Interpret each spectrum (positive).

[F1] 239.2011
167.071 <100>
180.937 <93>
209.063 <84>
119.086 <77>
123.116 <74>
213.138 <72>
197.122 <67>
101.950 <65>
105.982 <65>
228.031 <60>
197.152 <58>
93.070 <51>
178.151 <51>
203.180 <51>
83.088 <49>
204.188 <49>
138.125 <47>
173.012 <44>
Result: Best ion formula, uncertain: C15H27O2+. Much of the strong signal is not assigned to this ion. Retention 271 s.

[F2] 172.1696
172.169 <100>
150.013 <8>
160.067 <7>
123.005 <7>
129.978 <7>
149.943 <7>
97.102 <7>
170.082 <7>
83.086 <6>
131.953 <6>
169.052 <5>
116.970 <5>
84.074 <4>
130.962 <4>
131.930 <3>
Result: Best ion formula, uncertain: C10H22NO+. Retention 274 s.

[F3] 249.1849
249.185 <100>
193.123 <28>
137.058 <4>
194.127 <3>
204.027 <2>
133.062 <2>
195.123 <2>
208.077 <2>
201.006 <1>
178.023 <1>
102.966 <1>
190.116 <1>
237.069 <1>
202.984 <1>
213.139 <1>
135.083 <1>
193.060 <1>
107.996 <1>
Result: Likely formula C16H24O2 ([M+H]+, ion C16H25O2+). This scan alone may not settle the call. Estimated probability 0.83. Retention 279 s.
Assigned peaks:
137.058 = C8H9O2+
193.123 = C12H17O2+ loss of C4H8
249.185 = precursor

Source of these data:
Source given for the study: Homo sapiens
Instrument: maXis
Preparation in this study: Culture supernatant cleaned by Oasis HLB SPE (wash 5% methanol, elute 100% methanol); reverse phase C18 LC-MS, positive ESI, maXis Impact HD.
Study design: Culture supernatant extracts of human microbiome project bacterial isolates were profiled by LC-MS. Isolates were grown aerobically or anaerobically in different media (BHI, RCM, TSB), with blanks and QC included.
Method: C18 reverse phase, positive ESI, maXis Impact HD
Strain: Propionibacterium acnes HL025PA1
Material: culture supernatant
Setting: anaerobic
Extract: SPE, 100% methanol elution
Medium: reinforced clostridial medium
Study: HMP cultures full set
